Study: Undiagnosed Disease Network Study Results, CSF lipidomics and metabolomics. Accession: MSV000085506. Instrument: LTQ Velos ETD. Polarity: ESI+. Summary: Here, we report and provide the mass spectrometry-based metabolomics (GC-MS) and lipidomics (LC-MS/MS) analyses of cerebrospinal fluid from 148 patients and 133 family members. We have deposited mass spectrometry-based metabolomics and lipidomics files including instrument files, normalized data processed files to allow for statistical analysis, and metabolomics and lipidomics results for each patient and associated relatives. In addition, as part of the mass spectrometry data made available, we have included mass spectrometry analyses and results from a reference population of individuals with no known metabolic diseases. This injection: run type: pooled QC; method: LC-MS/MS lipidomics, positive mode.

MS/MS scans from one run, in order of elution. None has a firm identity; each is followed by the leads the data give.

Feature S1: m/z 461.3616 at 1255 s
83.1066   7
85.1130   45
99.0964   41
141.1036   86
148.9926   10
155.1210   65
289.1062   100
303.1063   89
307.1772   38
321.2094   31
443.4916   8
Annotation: The ion is C29H49O4+. A better scan would help confirm this. Some main peaks are unassigned, so the spectrum may be mixed.

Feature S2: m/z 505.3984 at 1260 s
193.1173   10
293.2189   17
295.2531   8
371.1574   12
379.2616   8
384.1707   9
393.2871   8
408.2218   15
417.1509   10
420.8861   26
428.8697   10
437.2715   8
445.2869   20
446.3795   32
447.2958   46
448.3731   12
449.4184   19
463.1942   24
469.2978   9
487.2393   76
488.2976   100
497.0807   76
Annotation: Tentative composition C30H53N2O4+. A better scan would help confirm this.

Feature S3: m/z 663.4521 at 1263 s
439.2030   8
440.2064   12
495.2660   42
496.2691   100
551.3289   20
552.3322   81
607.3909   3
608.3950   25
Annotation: [M+H]+ of C42H63O4P, probably Tris(2,4-di-tert-butylphenyl)phosphate, CC(C)(C)c1ccc(OP(=O)(Oc2ccc(C(C)(C)C)cc2C(C)(C)C)Oc2ccc(C(C)(C)C)cc2C(C)(C)C)c(C(C)(C)C)c1.

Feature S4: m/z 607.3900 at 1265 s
439.2032   24 <C26H32O4P+>
495.2656   100 <C30H40O4P+>
551.3288   27 <C34H48O4P+ (loss of C4H8)>
Annotation: C38H56O4P+; most likely C38H55O4P as [M+H]+. No structure assigned. Likely class: Organic phosphoric acids and derivatives.
Possible structures for C38H55O4P [M+H]+ (probability): CC(C)(C)c1ccc(OP(=O)(Oc2ccc(C(C)(C)C)cc2C(C)(C)C)Oc2ccc(C(C)(C)C)cc2C(C)(C)C)cc1 (in silico) (16%) | (2-tert-butylphenyl) bis(2,4-ditert-butylphenyl) phosphate, CC(C)(C)c1ccc(OP(=O)(Oc2ccccc2C(C)(C)C)Oc2ccc(C(C)(C)C)cc2C(C)(C)C)c(C(C)(C)C)c1 (4%) | other (80%)

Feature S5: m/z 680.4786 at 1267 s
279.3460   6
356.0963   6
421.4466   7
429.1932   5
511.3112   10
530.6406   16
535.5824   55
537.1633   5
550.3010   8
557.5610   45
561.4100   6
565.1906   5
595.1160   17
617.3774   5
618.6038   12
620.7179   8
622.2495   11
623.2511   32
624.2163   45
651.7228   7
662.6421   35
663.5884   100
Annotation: Tentative composition C42H67NO4P+. This ion alone may not settle the call. Some main peaks are unassigned, so the spectrum may be mixed.

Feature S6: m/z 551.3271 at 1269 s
383.1405   11 <C22H24O4P+>
439.2029   53 <C26H32O4P+>
495.2654   100 <C30H40O4P+ (loss of C4H8)>
551.3284   6 <precursor>
Annotation: C34H48O4P+; most likely C34H47O4P as [M+H]+. No structure assigned.
Possible structures for C34H47O4P [M+H]+ (probability): bis(2,4-ditert-butylphenyl) phenyl phosphate, CC(C)(C)c1ccc(OP(=O)(Oc2ccccc2)Oc2ccc(C(C)(C)C)cc2C(C)(C)C)c(C(C)(C)C)c1 (28%) | CC(C)(C)c1ccc(OP(=O)(Oc2ccc(C(C)(C)C)cc2)Oc2ccc(C(C)(C)C)cc2C(C)(C)C)cc1 (in silico) (3%) | other (69%)

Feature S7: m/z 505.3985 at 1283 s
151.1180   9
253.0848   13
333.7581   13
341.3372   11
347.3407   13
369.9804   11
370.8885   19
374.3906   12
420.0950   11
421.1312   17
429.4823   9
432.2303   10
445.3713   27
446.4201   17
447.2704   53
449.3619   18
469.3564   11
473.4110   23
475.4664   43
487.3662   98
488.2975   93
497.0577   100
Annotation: Tentative composition C30H53N2O4+. A better scan would help confirm this.

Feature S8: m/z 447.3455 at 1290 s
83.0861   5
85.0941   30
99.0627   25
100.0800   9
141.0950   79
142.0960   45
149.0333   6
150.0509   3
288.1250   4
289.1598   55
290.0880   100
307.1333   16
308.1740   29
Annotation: Tentative composition C28H47O4+. Some main peaks are unassigned, so the spectrum may be mixed.

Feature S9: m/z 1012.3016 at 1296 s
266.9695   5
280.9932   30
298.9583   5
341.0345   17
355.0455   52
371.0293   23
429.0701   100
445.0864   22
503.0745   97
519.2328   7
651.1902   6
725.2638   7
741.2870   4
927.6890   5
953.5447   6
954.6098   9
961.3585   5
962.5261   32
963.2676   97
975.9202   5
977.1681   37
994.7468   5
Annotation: Reads as siloxane background ion. A better scan would help confirm this.

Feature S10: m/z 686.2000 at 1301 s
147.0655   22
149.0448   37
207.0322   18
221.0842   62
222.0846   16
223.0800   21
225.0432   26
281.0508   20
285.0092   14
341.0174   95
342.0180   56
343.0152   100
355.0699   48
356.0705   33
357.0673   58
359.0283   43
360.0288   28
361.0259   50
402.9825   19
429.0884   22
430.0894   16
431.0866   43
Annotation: By mass alone: 149.0448 C5H9O5+, 147.0655 C6H11O4+.

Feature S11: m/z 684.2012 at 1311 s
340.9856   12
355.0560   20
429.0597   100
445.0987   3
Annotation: Reads as siloxane background ion. A better scan would help confirm this.

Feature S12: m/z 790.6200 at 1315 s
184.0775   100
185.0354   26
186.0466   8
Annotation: Tentative composition C47H84NO8+. A better scan would help confirm this.

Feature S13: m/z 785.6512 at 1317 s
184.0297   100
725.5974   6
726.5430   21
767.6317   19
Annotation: The ion is C45H90N2O6P+. A better scan would help confirm this.

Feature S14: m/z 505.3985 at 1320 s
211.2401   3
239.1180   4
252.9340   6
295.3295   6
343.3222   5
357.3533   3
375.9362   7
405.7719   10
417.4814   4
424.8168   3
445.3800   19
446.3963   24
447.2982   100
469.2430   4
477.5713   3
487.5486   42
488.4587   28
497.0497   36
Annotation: Tentative composition C30H53N2O4+. A better scan would help confirm this.

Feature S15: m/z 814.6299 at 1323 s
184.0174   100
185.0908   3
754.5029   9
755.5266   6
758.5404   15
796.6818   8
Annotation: The ion is C46H89NO8P+. A better scan would help confirm this.

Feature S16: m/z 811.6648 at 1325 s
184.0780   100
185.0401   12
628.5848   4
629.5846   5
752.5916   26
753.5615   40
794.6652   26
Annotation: Tentative composition C47H92N2O6P+. A better scan would help confirm this. Some main peaks are unassigned, so the spectrum may be mixed.

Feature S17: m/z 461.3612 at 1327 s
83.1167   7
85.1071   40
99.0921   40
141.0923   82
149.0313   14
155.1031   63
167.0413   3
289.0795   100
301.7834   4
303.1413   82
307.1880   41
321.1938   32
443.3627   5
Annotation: The ion is C29H49O4+. A better scan would help confirm this. Some main peaks are unassigned, so the spectrum may be mixed.

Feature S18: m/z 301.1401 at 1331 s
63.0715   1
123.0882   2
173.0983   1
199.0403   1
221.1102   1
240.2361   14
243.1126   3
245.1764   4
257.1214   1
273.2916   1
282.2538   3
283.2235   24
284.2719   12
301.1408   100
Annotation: Tentative composition C16H22NaO4+. A better scan would help confirm this.

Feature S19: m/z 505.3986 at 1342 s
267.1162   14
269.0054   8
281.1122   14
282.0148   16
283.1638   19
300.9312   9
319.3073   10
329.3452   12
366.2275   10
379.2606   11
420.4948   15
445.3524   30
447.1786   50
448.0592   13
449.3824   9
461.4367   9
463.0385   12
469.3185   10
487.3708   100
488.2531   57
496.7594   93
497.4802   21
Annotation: Tentative composition C30H53N2O4+. A better scan would help confirm this.

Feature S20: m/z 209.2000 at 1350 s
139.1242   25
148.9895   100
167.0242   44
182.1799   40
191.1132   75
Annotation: Tentative composition C13H25N2+. A better scan would help confirm this. Some main peaks are unassigned, so the spectrum may be mixed.

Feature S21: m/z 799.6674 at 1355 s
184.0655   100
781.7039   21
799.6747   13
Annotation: Likely the lipid SM 41:2;O2 (C46H91N2O6P, [M+H]+). A better scan would help confirm this.

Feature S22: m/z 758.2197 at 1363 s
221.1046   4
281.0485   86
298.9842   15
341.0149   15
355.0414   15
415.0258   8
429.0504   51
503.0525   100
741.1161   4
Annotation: Reads as siloxane background ion. A better scan would help confirm this.
